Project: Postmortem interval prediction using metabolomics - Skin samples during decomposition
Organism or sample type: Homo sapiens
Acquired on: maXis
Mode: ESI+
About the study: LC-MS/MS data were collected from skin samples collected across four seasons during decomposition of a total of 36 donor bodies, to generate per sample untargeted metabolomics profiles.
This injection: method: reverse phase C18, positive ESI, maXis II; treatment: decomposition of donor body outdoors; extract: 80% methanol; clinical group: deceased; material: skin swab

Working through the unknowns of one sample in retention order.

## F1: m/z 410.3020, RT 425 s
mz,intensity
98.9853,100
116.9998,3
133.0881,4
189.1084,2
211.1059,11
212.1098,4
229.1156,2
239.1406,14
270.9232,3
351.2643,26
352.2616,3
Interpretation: Likely formula C20H41O5P ([M+NH4]+, ion C20H45NO5P+). Class: Organic phosphoric acids and derivatives. Confidence 0.76.
Structure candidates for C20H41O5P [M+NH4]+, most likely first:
14% CCCCCCCCCCOP(=O)(OCCCCCCCC)OC(C)=O (in silico)
86% something else
Peak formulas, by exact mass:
98.9853 = H4O4P+
239.1406 = C10H24O4P+
351.2643 = C18H40O4P+ (loss of C2H5NO)

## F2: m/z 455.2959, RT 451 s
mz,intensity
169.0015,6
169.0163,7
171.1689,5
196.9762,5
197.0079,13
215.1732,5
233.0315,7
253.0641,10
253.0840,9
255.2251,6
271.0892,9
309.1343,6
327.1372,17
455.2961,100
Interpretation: No annotation.

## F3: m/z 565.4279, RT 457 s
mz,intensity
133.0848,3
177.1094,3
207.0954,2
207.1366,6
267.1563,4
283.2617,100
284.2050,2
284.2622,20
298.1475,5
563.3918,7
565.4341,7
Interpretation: Tentatively CCCCCCCCCCCCCCCC(=O)OCCOCCOCCOCCOCCOCCOCCO or a related isomer (C30H60O9, [M+H]+). Confidence 0.51.
Structure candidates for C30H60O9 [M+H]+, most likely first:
51% CCCCCCCCCCCCCCCC(=O)OCCOCCOCCOCCOCCOCCOCCO
3% CCCCCCCCC(CCCCCC)C(=O)OCCOCCOCCOCCOCCOCCOCCO (in silico)
46% something else
Peak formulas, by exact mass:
207.1366 = C13H19O2+
283.2617 = C18H35O2+
565.4341 = C30H61O9+ (precursor)

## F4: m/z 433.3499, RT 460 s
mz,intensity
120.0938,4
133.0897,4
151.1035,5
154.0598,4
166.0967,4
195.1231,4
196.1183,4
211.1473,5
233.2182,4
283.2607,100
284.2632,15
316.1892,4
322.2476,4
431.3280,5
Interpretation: Tentatively 2-[2-[2-(2-hydroxyethoxy)ethoxy]ethoxy]ethyl hexadecanoate, CCCCCCCCCCCCCCCC(=O)OCCOCCOCCOCCO or a related isomer (C24H48O6, [M+H]+). Confidence 0.68.
Structure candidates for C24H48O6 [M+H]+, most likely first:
68% 2-[2-[2-(2-hydroxyethoxy)ethoxy]ethoxy]ethyl hexadecanoate, CCCCCCCCCCCCCCCC(=O)OCCOCCOCCOCCO
32% something else
Peak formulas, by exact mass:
211.1473 = C16H19+
283.2607 = C18H35O2+

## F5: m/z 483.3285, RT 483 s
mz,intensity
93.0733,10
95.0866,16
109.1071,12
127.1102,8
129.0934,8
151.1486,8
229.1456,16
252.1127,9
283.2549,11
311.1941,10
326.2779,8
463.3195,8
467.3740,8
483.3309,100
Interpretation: Fragments with one fitting formula: 151.1486 C11H19+, 95.0866 C7H11+.

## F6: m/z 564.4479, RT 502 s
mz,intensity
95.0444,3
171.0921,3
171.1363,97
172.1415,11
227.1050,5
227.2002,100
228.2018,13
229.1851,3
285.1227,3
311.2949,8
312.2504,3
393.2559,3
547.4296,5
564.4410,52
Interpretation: Tentatively CCCCCCCCCCCC(=O)OCCOCCOCCOCCOCCOC(=O)CCCCCCC or a related isomer (C30H58O8, [M+NH4]+). Confidence 0.70.
Structure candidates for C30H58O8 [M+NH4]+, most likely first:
70% CCCCCCCCCCCC(=O)OCCOCCOCCOCCOCCOC(=O)CCCCCCC
7% CCCCCCCCCCCC(=O)OCCOCCOCCOCCOCCOC(=O)C(CC)CCCC
23% something else
Peak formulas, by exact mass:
171.1363 = C10H19O2+
227.1050 = C15H15O2+
227.2002 = C14H27O2+
311.2949 = C20H39O2+
564.4410 = C30H62NO8+ (precursor)

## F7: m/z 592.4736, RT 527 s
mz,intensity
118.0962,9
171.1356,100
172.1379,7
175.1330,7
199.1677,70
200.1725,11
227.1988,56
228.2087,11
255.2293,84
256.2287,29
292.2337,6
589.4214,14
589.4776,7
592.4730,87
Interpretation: The ion is C32H66NO8+. This scan alone may not settle the call. Confidence 0.91.
Peak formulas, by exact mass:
175.1330 = C9H19O3+
199.1677 = C12H23O2+
227.1988 = C14H27O2+
255.2293 = C16H31O2+
256.2287 = C15H30NO2+
592.4730 = C32H66NO8+ (precursor)

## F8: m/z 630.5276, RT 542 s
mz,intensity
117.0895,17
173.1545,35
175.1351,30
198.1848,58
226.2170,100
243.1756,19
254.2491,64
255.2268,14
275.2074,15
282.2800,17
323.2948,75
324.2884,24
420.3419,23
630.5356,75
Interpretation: Formula candidates: C36H72NO7+, score 0.57. Assuming C36H72NO7+: peaks explained: 324.2884 C20H38NO2+, 323.2948 C21H39O2+, 282.2800 C18H36NO+, 254.2491 C16H32NO+, 243.1756 C17H23O+, 226.2170 C14H28NO+, 198.1848 C12H24NO+, 173.1545 C10H21O2+, 117.0895 C6H13O2+.

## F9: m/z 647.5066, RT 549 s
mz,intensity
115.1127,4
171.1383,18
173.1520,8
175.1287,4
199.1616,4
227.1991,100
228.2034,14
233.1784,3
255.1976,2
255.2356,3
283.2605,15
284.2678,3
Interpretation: Tentative composition C36H71O9+. This ion alone may not settle the call. Confidence 0.86.
Peak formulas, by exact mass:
115.1127 = C7H15O+
171.1383 = C10H19O2+
173.1520 = C10H21O2+
227.1991 = C14H27O2+
283.2605 = C18H35O2+

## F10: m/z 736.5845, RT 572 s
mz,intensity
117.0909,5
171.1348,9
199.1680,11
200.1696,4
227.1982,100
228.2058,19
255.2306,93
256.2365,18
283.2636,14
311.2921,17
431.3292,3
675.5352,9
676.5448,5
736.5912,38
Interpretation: Likely formula C40H78O10 ([M+NH4]+, ion C40H82NO10+). This scan alone may not settle the call. Confidence 0.74.
Structure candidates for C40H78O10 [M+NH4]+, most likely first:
14% CCCCCCCCCCCCCC(=O)OCCOCCOCCOCCOCCOCCOCCOC(=O)CCCCCCCCCCC (in silico)
86% something else
Peak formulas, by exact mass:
117.0909 = C6H13O2+
199.1680 = C12H23O2+
227.1982 = C14H27O2+
255.2306 = C16H31O2+
283.2636 = C18H35O2+
311.2921 = C20H39O2+
675.5352 = C38H75O9+ (loss of C2H7NO)
736.5912 = C40H82NO10+ (precursor)

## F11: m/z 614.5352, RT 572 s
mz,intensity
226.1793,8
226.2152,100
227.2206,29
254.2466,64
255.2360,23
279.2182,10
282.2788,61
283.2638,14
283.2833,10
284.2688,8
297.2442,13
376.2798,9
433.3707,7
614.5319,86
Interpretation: Tentative composition C36H72NO6+. Confidence 0.63.
Peak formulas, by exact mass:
226.1793 = C13H24NO2+
226.2152 = C14H28NO+
254.2466 = C16H32NO+
279.2182 = C14H31O5+
282.2788 = C18H36NO+
283.2638 = C18H35O2+
297.2442 = C18H33O3+
614.5319 = C36H72NO6+ (precursor)

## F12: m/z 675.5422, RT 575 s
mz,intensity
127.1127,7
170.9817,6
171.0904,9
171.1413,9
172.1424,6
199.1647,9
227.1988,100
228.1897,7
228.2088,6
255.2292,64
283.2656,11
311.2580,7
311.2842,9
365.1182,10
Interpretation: Tentative composition C38H75O9+. This ion alone may not settle the call. Confidence 0.83.
Peak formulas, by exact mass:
127.1127 = C8H15O+
227.1988 = C14H27O2+
255.2292 = C16H31O2+
283.2656 = C18H35O2+
311.2580 = C19H35O3+

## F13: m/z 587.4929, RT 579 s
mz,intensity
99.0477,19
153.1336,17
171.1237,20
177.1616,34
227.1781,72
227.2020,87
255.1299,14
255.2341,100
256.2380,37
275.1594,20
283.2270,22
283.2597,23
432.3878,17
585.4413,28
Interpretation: Tentative composition C34H67O7+. This scan alone may not settle the call. Confidence 0.62.
Structure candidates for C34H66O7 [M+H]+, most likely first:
11% CCCCCCCCCCCCCC(=O)OCCOCCOCCOCCOC(=O)CCCCCCCCCCC (in silico)
89% something else
Peak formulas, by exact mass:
227.1781 = C17H23+
227.2020 = C14H27O2+
255.2341 = C16H31O2+
283.2270 = C17H31O3+

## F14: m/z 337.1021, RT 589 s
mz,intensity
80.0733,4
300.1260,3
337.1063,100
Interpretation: Tentative composition C18H18NaO5+. This ion alone may not settle the call.
